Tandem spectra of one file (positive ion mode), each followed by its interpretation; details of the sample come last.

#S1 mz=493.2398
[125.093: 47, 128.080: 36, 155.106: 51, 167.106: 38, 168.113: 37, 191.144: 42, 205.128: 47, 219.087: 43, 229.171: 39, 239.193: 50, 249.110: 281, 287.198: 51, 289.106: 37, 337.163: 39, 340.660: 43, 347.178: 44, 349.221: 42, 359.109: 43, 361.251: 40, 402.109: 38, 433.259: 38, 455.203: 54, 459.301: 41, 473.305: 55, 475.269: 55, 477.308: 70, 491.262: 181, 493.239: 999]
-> Fragments with one fitting formula: 155.106 C9H15O2+. Retention time: 4.5 min.

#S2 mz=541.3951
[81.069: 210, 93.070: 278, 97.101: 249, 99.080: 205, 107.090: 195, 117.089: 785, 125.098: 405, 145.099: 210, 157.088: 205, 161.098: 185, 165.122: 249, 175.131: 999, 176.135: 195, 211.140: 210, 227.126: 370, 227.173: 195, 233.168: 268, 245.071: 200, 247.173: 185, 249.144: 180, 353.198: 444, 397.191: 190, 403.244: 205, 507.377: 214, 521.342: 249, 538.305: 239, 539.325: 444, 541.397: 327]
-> Ion formula probably C27H57O10+. Retention time: 4.5 min.

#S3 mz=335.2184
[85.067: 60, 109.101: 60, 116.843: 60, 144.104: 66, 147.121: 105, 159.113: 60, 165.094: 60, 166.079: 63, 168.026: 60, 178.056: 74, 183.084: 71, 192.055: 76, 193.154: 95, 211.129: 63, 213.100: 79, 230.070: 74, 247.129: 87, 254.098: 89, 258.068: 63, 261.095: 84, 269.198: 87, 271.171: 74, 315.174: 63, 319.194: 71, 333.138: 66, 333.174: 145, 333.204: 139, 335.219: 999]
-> Ion formula probably C18H32NaO4+. A better scan would help confirm this. Retention time: 4.5 min.

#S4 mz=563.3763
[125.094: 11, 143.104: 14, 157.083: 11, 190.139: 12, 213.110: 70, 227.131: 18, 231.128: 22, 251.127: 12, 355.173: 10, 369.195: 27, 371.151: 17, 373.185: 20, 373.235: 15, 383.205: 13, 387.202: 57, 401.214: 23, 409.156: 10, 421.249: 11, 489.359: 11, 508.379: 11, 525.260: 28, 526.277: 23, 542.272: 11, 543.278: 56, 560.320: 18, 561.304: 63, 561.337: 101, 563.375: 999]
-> Composition C27H56NaO10+; not identified further. This ion alone may not settle the call. Retention time: 4.5 min.

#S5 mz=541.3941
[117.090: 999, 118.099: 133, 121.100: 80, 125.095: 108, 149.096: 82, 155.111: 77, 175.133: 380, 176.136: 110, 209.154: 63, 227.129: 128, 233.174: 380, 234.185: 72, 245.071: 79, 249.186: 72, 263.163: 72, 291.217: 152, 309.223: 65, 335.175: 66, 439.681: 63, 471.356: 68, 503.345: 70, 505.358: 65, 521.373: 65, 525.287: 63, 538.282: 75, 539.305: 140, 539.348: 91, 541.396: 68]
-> Likely PPG (9), CC(O)COC(C)COC(C)COC(C)COC(C)COC(C)COC(C)COC(C)COC(C)CO (C27H56O10, [M+H]+). Class: Organooxygen compounds. Estimated probability 0.83. Retention time: 4.5 min.
Assigned peaks: m/z 541.396 precursor | m/z 291.217 C15H31O5+ | m/z 263.163 C16H23O3+ | m/z 233.174 C12H25O4+ | m/z 209.154 C13H21O2+ | m/z 175.133 C9H19O3+ | m/z 149.096 C10H13O+ | m/z 125.095 C8H13O+ | m/z 121.100 C9H13+ | m/z 117.090 C6H13O2+
Chance of each structure for C27H56O10 [M+H]+: PPG (9), CC(O)COC(C)COC(C)COC(C)COC(C)COC(C)COC(C)COC(C)COC(C)CO 83% | other 17%

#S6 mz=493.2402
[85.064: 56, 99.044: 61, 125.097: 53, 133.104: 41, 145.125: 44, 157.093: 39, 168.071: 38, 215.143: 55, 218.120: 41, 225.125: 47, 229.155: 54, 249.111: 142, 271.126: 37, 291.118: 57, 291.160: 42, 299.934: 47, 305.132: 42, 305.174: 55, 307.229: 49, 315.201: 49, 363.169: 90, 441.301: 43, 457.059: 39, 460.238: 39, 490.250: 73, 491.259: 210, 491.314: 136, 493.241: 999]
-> Ion formula probably C24H38NaO9+. This ion alone may not settle the call. Retention time: 4.5 min.

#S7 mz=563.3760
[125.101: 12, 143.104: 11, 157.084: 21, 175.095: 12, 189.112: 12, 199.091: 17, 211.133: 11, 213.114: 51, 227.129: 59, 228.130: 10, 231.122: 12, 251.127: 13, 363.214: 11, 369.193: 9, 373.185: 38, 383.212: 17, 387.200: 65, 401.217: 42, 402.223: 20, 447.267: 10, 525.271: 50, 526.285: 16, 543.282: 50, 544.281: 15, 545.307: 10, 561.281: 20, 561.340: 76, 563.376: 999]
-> Composition C27H56NaO10+; not identified further. This ion alone may not settle the call. Retention time: 4.5 min.

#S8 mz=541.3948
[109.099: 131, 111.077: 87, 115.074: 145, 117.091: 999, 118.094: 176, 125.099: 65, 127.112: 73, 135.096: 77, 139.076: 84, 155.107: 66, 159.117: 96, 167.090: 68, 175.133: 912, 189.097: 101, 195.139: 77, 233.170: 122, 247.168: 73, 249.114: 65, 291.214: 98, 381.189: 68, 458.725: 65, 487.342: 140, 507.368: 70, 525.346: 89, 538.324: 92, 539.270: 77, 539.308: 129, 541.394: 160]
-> Likely PPG (9), CC(O)COC(C)COC(C)COC(C)COC(C)COC(C)COC(C)COC(C)COC(C)CO (C27H56O10, [M+H]+). Class: Organooxygen compounds. Estimated probability 0.83. Retention time: 4.5 min.
Assigned peaks: m/z 541.394 precursor | m/z 247.168 C16H23O2+ | m/z 175.133 C9H19O3+ | m/z 167.090 C6H15O5+ | m/z 159.117 C12H15+ | m/z 155.107 C9H15O2+ | m/z 139.076 C8H11O2+ | m/z 127.112 C8H15O+ | m/z 117.091 C6H13O2+
Chance of each structure for C27H56O10 [M+H]+: PPG (9), CC(O)COC(C)COC(C)COC(C)COC(C)COC(C)COC(C)COC(C)COC(C)CO 83% | other 17%

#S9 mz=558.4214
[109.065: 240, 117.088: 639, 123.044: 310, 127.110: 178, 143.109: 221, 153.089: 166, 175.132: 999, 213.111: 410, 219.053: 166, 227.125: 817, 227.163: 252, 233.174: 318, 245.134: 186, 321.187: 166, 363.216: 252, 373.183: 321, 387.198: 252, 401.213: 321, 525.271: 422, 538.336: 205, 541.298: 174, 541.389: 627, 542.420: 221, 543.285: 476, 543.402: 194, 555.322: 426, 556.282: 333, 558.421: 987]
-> Ion formula probably C27H60NO10+. A better scan would help confirm this. Some main peaks are unassigned, so the spectrum may be mixed. Retention time: 4.5 min.

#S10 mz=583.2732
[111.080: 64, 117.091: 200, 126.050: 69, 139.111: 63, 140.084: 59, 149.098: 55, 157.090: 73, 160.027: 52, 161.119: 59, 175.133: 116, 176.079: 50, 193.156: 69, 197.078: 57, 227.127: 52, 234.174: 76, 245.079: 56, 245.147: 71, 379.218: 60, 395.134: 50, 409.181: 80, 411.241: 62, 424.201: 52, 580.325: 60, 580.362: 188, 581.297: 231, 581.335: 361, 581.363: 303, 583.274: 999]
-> Fragments with one fitting formula: 117.091 C6H13O2+, 111.080 C7H11O+. Retention time: 4.5 min.

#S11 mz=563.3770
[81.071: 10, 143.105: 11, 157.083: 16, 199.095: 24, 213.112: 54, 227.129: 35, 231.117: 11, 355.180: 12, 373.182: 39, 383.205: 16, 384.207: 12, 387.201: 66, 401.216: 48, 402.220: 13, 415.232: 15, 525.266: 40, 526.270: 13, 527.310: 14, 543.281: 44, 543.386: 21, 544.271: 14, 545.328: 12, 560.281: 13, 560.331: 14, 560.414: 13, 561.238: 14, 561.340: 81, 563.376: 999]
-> Composition C27H56NaO10+; not identified further. This ion alone may not settle the call. Retention time: 4.6 min.

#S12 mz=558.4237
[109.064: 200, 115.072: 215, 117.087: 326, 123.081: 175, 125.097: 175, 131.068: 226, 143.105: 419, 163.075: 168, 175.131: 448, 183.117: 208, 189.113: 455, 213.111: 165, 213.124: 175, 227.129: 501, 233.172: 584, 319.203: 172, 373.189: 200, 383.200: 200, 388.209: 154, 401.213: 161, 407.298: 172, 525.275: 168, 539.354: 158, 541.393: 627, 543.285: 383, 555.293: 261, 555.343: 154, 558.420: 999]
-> Ion formula probably C27H60NO10+. A better scan would help confirm this. Some main peaks are unassigned, so the spectrum may be mixed. Retention time: 4.6 min.

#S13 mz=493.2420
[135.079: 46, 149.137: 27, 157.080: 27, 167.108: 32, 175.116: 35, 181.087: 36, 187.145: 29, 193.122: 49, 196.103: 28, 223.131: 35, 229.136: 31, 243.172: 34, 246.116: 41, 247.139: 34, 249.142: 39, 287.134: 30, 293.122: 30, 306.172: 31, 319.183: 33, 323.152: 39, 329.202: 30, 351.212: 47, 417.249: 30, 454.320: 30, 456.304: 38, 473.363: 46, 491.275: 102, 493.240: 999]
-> Ion formula probably C24H38NaO9+. This ion alone may not settle the call. Retention time: 4.6 min.

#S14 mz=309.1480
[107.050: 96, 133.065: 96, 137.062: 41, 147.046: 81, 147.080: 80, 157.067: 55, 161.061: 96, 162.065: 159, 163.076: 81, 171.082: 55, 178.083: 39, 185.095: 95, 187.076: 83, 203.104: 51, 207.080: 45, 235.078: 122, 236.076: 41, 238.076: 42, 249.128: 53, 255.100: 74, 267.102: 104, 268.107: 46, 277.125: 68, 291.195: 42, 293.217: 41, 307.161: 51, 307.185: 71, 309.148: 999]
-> Ion formula probably C20H21O3+. Retention time: 4.6 min.

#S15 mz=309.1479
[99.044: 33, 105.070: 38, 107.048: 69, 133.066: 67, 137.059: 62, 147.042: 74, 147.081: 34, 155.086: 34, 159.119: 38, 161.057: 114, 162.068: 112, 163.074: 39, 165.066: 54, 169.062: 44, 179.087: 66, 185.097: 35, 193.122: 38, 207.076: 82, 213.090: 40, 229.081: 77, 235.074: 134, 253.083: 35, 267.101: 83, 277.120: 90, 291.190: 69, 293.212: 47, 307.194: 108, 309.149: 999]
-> Ion formula probably C20H21O3+. Retention time: 4.6 min.

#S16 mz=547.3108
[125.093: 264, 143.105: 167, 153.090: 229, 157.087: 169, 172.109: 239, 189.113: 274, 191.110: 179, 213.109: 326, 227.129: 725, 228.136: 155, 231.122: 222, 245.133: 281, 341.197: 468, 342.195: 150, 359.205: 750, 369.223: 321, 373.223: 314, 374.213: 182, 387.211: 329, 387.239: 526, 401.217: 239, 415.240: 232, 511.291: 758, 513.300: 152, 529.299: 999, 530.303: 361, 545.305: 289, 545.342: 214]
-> Losses from the precursor: H2O to 529.299. Retention time: 4.6 min.

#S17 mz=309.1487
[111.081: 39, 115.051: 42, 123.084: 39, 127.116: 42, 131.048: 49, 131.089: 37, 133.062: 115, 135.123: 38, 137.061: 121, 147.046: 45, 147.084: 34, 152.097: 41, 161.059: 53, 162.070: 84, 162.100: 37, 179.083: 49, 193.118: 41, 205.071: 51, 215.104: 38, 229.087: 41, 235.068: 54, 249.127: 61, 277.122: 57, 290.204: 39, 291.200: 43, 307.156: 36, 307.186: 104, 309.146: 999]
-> Ion formula probably C20H21O3+. A better scan would help confirm this. Retention time: 4.6 min.

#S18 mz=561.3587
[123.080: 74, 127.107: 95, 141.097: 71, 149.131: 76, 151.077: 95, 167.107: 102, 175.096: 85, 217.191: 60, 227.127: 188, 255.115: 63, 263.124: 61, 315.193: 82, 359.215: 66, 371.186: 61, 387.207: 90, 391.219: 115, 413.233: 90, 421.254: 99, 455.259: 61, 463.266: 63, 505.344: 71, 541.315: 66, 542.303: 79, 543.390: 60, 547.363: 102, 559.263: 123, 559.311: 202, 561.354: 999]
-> Fragments with one fitting formula: 167.107 C10H15O2+, 123.080 C8H11O+. Retention time: 4.7 min.

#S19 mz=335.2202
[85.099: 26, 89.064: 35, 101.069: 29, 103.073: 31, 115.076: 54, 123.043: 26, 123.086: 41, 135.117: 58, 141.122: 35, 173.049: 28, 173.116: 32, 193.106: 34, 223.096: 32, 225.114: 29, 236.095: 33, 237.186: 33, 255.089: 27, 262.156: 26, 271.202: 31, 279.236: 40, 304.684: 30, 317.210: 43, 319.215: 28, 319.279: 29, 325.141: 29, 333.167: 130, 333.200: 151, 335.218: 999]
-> Losses from the precursor: H2O to 317.210. Fragments with one fitting formula: 135.117 C10H15+, 115.076 C6H11O2+. Retention time: 4.7 min.
